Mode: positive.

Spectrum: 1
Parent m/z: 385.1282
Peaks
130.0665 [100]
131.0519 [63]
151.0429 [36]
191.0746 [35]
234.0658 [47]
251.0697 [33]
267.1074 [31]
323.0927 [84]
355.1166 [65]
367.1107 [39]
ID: Best ion formula, uncertain: C21H21O7+. RT = 237 s

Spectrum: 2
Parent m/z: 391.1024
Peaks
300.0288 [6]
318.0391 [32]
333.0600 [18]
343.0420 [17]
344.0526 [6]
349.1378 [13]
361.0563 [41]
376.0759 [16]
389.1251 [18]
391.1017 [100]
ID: C19H19O9+; most likely C19H18O9 as [M+H]+. No structure assigned. RT = 310 s

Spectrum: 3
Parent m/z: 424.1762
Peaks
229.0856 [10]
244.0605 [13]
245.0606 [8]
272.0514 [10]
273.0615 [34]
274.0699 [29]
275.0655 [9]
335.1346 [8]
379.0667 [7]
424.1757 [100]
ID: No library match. No confident formula. RT = 440 s

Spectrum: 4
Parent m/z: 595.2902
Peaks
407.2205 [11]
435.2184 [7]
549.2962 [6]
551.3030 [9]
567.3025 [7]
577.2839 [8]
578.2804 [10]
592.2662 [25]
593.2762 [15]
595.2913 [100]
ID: Best ion formula, uncertain: C35H39N4O5+. A better scan would help confirm this. RT = 628 s

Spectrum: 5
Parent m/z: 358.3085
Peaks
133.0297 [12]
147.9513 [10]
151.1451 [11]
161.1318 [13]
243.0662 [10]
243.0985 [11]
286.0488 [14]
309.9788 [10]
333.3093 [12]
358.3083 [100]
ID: The ion is C22H41NNaO+. Another ion of the same compound would help confirm this. RT = 635 s

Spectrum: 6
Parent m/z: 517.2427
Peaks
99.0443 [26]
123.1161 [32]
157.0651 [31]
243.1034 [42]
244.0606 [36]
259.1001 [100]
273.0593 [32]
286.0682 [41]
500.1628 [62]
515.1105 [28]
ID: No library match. No confident formula. By mass alone: 99.0443 C5H7O2+. RT = 324 s

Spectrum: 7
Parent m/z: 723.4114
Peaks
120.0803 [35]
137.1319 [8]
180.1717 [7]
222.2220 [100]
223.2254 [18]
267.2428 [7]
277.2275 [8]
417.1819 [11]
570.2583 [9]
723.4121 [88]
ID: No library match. No confident formula. By mass alone: 137.1319 C10H17+, 120.0803 C8H10N+. Often a marker: 120.0803 (phenylalanine immonium); isomers are possible. RT = 495 s

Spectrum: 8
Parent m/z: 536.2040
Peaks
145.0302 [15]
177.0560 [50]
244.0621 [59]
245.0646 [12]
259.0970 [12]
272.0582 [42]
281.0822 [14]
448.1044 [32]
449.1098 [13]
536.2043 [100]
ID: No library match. Tentative formulas, best first: C23H35N3NaO8S+ 0.16. RT = 236 s

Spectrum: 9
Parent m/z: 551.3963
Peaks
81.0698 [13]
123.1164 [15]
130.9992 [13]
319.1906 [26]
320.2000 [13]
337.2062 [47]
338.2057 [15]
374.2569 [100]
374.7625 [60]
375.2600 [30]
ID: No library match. No confident formula. By mass alone: 123.1164 C9H15+, 81.0698 C6H9+. RT = 527 s

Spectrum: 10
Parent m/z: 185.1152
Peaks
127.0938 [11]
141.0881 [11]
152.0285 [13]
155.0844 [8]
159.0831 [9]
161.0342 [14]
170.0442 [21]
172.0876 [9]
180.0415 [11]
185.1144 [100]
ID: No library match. No confident formula. RT = 231 s

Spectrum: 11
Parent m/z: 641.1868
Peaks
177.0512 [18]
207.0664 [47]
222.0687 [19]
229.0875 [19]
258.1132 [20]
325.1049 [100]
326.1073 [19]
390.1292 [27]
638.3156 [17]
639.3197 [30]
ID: Best ion formula, uncertain: C32H33O14+. A better scan would help confirm this. RT = 223 s

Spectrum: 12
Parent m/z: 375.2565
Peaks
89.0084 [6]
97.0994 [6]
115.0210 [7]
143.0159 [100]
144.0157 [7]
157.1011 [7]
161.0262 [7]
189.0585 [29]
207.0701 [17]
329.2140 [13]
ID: Tentatively ethyl 3-(3-dodecoxy-3-oxopropyl)sulfanylpropanoate, CCCCCCCCCCCCOC(=O)CCSCCC(=O)OCC or a related isomer (C20H38O4S, [M+H]+). (p = 0.64). RT = 638 s.
Peaks:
  m/z 329.2140 C18H33O3S+ (C2H6O lost)
  m/z 189.0585 C8H13O3S+
  m/z 161.0262 C6H9O3S+
  m/z 157.1011 C12H13+
  m/z 143.0159 C6H7O2S+
  m/z 115.0210 C5H7OS+
Candidates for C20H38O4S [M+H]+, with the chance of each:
  64% ethyl 3-(3-dodecoxy-3-oxopropyl)sulfanylpropanoate, CCCCCCCCCCCCOC(=O)CCSCCC(=O)OCC
  36% something else

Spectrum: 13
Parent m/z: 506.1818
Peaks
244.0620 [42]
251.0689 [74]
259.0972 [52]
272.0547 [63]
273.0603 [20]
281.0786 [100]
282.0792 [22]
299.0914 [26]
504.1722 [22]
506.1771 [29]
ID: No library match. No confident formula. RT = 323 s

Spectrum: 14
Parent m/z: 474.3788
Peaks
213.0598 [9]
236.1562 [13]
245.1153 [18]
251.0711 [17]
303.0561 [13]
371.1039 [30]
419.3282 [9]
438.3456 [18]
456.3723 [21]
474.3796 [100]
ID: Best ion formula, uncertain: C26H52NO6+. A better scan would help confirm this. RT = 468 s

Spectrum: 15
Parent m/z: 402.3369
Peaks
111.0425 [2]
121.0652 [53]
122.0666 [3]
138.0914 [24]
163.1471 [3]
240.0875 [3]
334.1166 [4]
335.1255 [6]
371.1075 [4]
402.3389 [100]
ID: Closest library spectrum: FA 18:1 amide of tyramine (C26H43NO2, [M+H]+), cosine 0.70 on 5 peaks; too weak to name it. Tentative formulas, best first: C26H44NO2+ 0.53. The first would be C26H43NO2 as [M+H]+. If C26H44NO2+: peaks explained: 163.1471 C12H19+, 138.0914 C8H12NO+, 121.0652 C8H9O+. RT = 586 s

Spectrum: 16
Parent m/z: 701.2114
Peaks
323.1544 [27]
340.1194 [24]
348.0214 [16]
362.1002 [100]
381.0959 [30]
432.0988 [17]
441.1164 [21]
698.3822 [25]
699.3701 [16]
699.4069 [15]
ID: Best ion formula, uncertain: C38H34N2NaO10+. Another ion of the same compound would help confirm this. (p = 0.70). RT = 351 s.
Peaks:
  m/z 432.0988 C29H15NNaO2+
  m/z 381.0959 C21H17O7+
  m/z 362.1002 C19H17NNaO5+
  m/z 340.1194 C22H16N2O2+•
  m/z 323.1544 C23H19N2+

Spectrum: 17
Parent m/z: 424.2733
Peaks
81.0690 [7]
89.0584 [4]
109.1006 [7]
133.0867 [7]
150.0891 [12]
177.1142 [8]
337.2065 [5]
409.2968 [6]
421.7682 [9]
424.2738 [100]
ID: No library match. No confident formula. By mass alone: 109.1006 C8H13+. RT = 494 s

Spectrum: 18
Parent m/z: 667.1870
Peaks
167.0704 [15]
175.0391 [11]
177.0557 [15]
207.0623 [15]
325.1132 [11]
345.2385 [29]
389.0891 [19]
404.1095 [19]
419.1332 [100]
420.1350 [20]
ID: C30H35O17+; most likely C30H34O17 as [M+H]+. No structure assigned. A better scan would help confirm this. (p = 0.91). RT = 248 s.
Peaks:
  m/z 419.1332 C21H23O9+
  m/z 404.1095 C20H20O9+•
  m/z 325.1132 C12H21O10+
  m/z 175.0391 C10H7O3+
  m/z 167.0704 C9H11O3+

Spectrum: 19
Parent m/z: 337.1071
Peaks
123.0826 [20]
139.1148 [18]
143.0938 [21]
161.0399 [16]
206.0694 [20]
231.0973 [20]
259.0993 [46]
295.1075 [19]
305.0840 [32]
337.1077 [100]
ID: Best ion formula, uncertain: C20H17O5+. A better scan would help confirm this. Much of the strong signal is not assigned to this ion. RT = 232 s

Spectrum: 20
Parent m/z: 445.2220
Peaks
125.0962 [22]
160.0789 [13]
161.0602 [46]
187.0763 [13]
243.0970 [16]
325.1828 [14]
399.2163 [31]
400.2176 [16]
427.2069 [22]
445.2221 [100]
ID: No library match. No confident formula. Neutral losses: CH2O2 to 399.2163. By mass alone: 125.0962 C8H13O+. RT = 321 s

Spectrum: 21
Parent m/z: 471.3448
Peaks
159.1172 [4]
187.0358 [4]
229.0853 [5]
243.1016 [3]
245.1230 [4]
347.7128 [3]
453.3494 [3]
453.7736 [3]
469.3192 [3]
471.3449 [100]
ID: Best ion formula, uncertain: C28H48NaO4+. RT = 537 s

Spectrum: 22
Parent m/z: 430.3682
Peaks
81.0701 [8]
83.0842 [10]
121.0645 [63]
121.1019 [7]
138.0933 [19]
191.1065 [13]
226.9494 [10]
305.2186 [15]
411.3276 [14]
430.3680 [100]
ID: The ion is C28H48NO2+. RT = 638 s

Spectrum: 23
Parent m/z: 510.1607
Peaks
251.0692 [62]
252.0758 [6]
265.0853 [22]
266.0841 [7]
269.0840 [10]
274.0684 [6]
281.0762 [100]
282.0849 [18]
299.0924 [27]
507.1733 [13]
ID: Best ion formula, uncertain: C29H26NaO7+. What was isolated is the M+1 isotope of that ion. RT = 325 s

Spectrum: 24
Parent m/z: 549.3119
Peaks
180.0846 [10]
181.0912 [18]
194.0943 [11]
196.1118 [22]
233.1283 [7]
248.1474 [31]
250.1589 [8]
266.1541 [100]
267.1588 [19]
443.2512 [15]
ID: Best ion formula, uncertain: C36H41N2O3+. (p = 0.53). RT = 461 s.
Peaks:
  m/z 266.1541 C18H20NO+
  m/z 250.1589 C18H20N+
  m/z 233.1283 C13H17N2O2+
  m/z 196.1118 C14H14N+
  m/z 194.0943 C11H14O3+•

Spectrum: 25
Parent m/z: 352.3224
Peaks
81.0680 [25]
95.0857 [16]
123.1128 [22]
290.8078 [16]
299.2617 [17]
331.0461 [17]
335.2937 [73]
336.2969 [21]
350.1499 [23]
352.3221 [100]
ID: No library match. No confident formula. By mass alone: 95.0857 C7H11+. RT = 539 s

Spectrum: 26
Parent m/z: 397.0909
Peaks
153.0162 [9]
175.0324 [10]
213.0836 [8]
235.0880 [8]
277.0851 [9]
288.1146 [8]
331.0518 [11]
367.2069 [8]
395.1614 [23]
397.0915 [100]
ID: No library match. No confident formula. RT = 264 s

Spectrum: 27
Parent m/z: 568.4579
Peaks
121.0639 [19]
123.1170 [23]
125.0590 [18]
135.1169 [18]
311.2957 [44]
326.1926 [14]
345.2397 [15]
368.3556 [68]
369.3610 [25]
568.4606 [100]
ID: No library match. No confident formula. By mass alone: 135.1169 C10H15+, 123.1170 C9H15+. RT = 557 s

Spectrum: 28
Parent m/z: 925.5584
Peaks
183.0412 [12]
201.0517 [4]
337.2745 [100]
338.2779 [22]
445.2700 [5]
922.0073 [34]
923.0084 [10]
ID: C46H87O14P2+; most likely C23H43O7P as [2M+H]+. No structure assigned. Another ion of the same compound would help confirm this. (p = 0.75). RT = 482 s.
Peaks:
  m/z 445.2700 C23H42O6P+
  m/z 337.2745 C21H37O3+
  m/z 201.0517 C5H14O6P+
  m/z 183.0412 C5H12O5P+

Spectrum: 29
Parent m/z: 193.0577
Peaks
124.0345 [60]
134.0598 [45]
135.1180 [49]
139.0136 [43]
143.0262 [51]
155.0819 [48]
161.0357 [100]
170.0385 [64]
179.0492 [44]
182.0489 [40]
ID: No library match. No confident formula. RT = 323 s

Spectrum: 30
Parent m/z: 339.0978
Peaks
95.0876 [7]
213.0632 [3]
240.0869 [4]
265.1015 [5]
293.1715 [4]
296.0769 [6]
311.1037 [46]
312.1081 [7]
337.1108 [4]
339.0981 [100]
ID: Best ion formula, uncertain: C18H15N2O5+. RT = 269 s

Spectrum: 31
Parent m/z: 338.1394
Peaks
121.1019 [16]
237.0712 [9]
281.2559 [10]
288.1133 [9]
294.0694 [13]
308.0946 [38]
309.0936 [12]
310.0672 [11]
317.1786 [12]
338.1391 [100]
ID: Best ion formula, uncertain: C20H20NO4+. RT = 474 s

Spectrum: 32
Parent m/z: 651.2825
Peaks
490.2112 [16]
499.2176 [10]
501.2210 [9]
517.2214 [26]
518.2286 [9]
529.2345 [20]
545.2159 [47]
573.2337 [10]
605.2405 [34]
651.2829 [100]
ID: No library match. No confident formula. Neutral losses: C2H6O to 605.2405, C6H6 to 573.2337. RT = 552 s

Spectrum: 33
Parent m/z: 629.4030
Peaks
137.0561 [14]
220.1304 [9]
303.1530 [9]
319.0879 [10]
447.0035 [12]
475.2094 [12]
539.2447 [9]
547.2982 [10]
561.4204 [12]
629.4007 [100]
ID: Best ion formula, uncertain: C35H58NaO8+. A better scan would help confirm this. RT = 650 s

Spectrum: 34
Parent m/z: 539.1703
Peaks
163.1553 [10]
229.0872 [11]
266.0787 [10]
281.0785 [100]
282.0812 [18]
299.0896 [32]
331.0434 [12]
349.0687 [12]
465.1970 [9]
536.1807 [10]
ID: Best ion formula, uncertain: C30H28NaO8+. A better scan would help confirm this. (p = 0.84). RT = 325 s.
Peaks:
  m/z 349.0687 C18H14NaO6+
  m/z 331.0434 C16H11O8+
  m/z 299.0896 C15H16NaO5+
  m/z 281.0785 C15H14NaO4+

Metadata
Source: Citrus sinensis
Acquired on: maXis 4G
Preparation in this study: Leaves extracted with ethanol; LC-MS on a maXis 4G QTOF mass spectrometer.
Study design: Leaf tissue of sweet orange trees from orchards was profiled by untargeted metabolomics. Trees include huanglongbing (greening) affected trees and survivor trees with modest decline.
Method: maXis 4G LC-MS
Extract: ethanol
Material: leaf
Dataset: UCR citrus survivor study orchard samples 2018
